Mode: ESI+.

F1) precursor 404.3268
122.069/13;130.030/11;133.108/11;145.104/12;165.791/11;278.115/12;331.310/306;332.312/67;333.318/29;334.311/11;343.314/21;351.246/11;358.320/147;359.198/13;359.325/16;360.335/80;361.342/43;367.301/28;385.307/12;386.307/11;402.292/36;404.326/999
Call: Neutral losses: CO2 to 360.335, CH2O2 to 358.320. Formula candidates: C24H42N3O2+ (score 0.54, explains 40%). The first would be C24H41N3O2 as [M+H]+. Under C24H42N3O2+: fragment formulas: 360.335 C23H42N3+, 358.320 C23H40N3+, 331.310 C22H39N2+. Elutes at 384 s.

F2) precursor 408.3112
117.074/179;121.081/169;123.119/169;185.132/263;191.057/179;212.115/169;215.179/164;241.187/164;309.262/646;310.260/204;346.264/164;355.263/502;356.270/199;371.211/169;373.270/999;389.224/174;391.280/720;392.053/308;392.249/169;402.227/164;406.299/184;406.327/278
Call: Tentative composition C24H42NO4+. Some main peaks are unassigned, so the spectrum may be mixed. Elutes at 376 s.

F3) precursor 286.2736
95.083/42;97.102/41 C7H13+ loss of C10H23NO2;103.073/45;109.101/36;133.100/36;135.072/47;137.058/45;149.102/35;195.133/42;197.130/54;213.161/35;238.253/272 C16H32N+ loss of CH4O2;239.254/39;244.144/50;249.234/39;250.257/78;253.132/44;253.195/36;268.262/999 C17H34NO+ loss of H2O;269.268/513;284.247/38;284.284/36
Call: C17H36NO2+; most likely C17H35NO2 as [M+H]+. No structure assigned. This scan alone may not settle the call. Elutes at 387 s.

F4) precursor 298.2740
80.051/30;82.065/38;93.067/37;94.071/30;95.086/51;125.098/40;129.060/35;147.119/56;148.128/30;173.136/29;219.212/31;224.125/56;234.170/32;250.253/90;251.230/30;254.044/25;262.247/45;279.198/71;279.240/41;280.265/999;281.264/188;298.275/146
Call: Ion formula C18H36NO2+; adduct and structure open. This scan alone may not settle the call. Elutes at 386 s.

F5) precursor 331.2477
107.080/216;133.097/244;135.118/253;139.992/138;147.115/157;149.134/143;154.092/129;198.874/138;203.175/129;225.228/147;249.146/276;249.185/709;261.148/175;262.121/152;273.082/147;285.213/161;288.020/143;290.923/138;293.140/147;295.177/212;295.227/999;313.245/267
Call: Tentative composition C18H35O5+. Some main peaks are unassigned, so the spectrum may be mixed. Elutes at 383 s.

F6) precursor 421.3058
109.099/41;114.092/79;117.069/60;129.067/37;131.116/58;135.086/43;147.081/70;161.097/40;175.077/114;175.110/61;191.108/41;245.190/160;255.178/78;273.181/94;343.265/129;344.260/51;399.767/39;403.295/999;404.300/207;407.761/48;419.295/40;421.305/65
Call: Neutral losses: H2O to 403.295. Formula candidates: C24H41N2O4+ (score 0.93, explains 36%). The first would be C24H40N2O4 as [M+H]+. Under C24H41N2O4+: main product ions: 403.295 C24H39N2O3+, 273.181 C13H25N2O4+, 245.190 C17H25O+, 147.081 C10H11O+, 117.069 C9H9+, 114.092 C6H12NO+. Elutes at 370 s.

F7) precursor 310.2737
80.048/47;81.070/269 C6H9+;86.060/81 C4H8NO+;95.086/90 C7H11+;105.068/56;109.100/72 C8H13+;131.086/69 C10H11+ loss of C9H25NO2;149.132/53 C11H17+ loss of C8H19NO2;150.132/51;179.178/129 C13H23+ loss of C6H13NO2;219.207/71;245.229/48;249.181/61;257.231/106;262.253/85;263.245/52;274.094/48;274.252/72 C19H32N+ loss of 2 H2O;275.241/47;292.263/999 C19H34NO+ loss of H2O;293.267/419;310.274/485 C19H36NO2+ precursor
Call: Ion formula C19H36NO2+; adduct and structure open. This scan alone may not settle the call. Elutes at 386 s.

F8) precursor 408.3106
145.101/212 C11H13+;161.133/63 C12H17+;171.118/72;185.133/61;187.148/69 C14H19+;199.147/121 C15H19+;201.164/99;209.131/57 C16H17+ loss of C8H25NO4;213.162/93;215.178/109 C16H23+ loss of C8H19NO4;227.178/78;309.257/702 C23H33+ loss of CH9NO4;310.257/232;319.238/73;337.253/237 C24H33O+ loss of H9NO3;355.261/862 C24H35O2+ loss of 2 H2O + NH3;356.262/197;373.273/822 C24H37O3+ loss of H2O + NH3;374.277/187;391.283/999 C24H39O4+ loss of NH3;392.285/258;393.290/98
Call: Tentatively 12-Ketolithocholic acid, CC(CCC(=O)O)C1CCC2C3CCC4CC(O)CCC4(C)C3CC(=O)C12C (C24H38O4, [M+NH4]+). Elutes at 373 s.
Ranked candidates for C24H38O4 [M+NH4]+: 12-Ketolithocholic acid, CC(CCC(=O)O)C1CCC2C3CCC4CC(O)CCC4(C)C3CC(=O)C12C: 56% | 7beta-Hydroxy-12-oxo-5beta-cholan-24-oic Acid, CC(CCC(=O)O)C1CCC2C3C(O)CC4CCCCC4(C)C3CC(=O)C12C: 7% | 3a,7k-chenodeoxy-cholic-acid, CC(CCC(=O)O)C1CCC2C3C(=O)CC4CC(O)CCC4(C)C3CCC12C: 6% | none of these: 31%

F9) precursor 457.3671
119.085/172 C9H11+;133.101/315 C10H13+;147.117/205 C11H15+;161.134/239;173.131/227 C13H17+;175.148/442 C13H19+;177.163/226 C13H21+;187.146/254;189.165/280;201.162/267 C15H21+;205.159/674 C14H21O+;207.172/518;215.182/257;217.156/181;219.176/225;221.189/180 C15H25O+;233.189/748 C16H25O+;421.347/572 C30H45O+ loss of 2 H2O;439.355/999 C30H47O2+ loss of H2O;440.360/317;455.313/437;457.368/964 C30H49O3+ precursor
Call: C30H49O3+; most likely C30H48O3 as [M+H]+. No structure assigned. Elutes at 381 s.

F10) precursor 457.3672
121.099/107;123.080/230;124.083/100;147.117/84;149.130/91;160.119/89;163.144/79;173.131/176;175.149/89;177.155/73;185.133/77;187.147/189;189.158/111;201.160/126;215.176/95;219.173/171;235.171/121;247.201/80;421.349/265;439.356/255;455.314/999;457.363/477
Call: Ion formula C30H49O3+; adduct and structure open. Elutes at 380 s.

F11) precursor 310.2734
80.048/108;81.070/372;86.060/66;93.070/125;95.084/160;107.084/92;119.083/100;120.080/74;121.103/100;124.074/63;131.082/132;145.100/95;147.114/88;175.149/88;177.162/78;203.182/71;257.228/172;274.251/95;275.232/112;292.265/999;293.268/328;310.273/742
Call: Ion formula C19H36NO2+; adduct and structure open. This scan alone may not settle the call. Elutes at 385 s.

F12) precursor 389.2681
115.089/30;119.087/33;133.101/30;145.100/51 C11H13+;147.116/143 C11H15+;161.132/38;165.126/44;199.148/40;211.150/31;213.165/58;307.241/62 C23H31+ loss of CH6O4;325.254/259;326.256/59;335.240/41;353.245/152 C24H33O2+ loss of 2 H2O;354.254/47;355.265/62;371.258/999 C24H35O3+ loss of H2O;372.260/215;373.274/85;387.319/80;389.267/185 C24H37O4+ precursor
Call: [M+H]+ of C24H36O4; a weak lead is 3,12-Diketocholanic acid, CC(CCC(=O)O)C1CCC2C3CCC4CC(=O)CCC4(C)C3CC(=O)C12C or something close to it. Class: Steroids and steroid derivatives. Elutes at 379 s.
Ranked candidates for C24H36O4 [M+H]+: 3,12-Diketocholanic acid, CC(CCC(=O)O)C1CCC2C3CCC4CC(=O)CCC4(C)C3CC(=O)C12C: 32% | 7,12-Dioxo-5beta-cholan-24-oic acid, CC(CCC(=O)O)C1CCC2C3C(=O)CC4CCCCC4(C)C3CC(=O)C12C: 5% | none of these: 63%

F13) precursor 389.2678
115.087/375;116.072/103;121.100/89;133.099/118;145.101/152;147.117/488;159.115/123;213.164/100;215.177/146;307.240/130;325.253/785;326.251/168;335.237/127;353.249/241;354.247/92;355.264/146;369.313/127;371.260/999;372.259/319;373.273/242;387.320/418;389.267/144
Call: Ion formula C24H37O4+; adduct and structure open. This scan alone may not settle the call. Elutes at 377 s.

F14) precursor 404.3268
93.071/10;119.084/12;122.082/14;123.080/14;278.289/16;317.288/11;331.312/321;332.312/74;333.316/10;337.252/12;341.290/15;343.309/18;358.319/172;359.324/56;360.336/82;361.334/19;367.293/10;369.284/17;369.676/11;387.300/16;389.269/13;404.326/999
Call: Neutral losses: CO2 to 360.336, CH2O2 to 358.319. Elutes at 381 s.

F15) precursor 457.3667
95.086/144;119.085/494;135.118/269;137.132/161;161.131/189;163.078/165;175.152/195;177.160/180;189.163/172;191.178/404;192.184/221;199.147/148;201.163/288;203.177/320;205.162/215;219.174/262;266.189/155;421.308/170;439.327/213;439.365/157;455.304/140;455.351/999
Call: Ion formula C30H49O3+; adduct and structure open. Elutes at 385 s.

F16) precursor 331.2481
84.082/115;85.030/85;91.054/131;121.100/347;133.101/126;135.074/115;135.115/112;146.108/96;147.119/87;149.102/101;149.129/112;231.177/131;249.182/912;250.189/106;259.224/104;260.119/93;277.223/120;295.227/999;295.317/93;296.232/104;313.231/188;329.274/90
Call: Neutral losses: 2 H2O to 295.227. By mass alone: 91.054 C7H7+. Elutes at 381 s.

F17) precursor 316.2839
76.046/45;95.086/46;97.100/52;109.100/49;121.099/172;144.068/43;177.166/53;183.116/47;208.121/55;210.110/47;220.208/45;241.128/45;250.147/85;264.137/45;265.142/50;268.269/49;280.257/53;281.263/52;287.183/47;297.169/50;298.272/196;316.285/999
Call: Ion formula C18H38NO3+; adduct and structure open. Elutes at 378 s.

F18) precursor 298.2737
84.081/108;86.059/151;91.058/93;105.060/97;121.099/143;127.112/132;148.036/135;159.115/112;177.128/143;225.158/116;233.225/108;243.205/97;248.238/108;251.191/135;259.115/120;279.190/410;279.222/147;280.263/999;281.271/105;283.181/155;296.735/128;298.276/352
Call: Ion formula C18H36NO2+; adduct and structure open. Elutes at 387 s.

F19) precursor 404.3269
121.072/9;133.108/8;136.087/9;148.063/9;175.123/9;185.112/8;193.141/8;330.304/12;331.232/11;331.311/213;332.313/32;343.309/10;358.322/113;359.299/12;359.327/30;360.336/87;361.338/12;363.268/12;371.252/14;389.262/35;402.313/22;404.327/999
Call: Neutral losses: CO2 to 360.336, CH2O2 to 358.322. Elutes at 380 s.

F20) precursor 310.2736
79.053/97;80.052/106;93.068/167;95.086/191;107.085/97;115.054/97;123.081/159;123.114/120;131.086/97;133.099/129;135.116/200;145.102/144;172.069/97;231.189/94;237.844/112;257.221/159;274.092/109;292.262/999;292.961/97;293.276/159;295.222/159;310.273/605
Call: Ion formula C19H36NO2+; adduct and structure open. Elutes at 387 s.

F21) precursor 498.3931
147.116/130 C11H15+;149.090/114;156.076/110;161.132/222 C12H17+;173.131/155 C13H17+;184.072/112;190.166/121;201.162/123;205.155/293;217.204/125;223.167/168;231.173/99 C16H23O+;233.190/564 C16H25O+;326.268/94 C19H36NO3+ loss of C13H16;351.319/94;409.343/116 C29H45O+ loss of C3H7NO2;421.344/157 C30H45O+ loss of C2H7NO2;439.353/188;457.366/999 C30H49O3+ loss of C2H3N;461.365/99;490.245/157;495.373/99
Call: Tentative composition C32H52NO3+. Elutes at 384 s.

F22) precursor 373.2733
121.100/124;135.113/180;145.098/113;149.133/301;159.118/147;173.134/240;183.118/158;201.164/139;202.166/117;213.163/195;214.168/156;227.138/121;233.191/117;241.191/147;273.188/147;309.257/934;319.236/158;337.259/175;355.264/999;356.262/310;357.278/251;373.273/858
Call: Ion formula C24H37O3+; adduct and structure open. Elutes at 374 s.

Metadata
Species: Mus musculus
Mass spectrometer: Bruker impact HD (Q-TOF)
Preparation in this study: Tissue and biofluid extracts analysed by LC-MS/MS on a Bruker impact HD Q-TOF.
Sample metadata: time: embryonic day 17.5
Title: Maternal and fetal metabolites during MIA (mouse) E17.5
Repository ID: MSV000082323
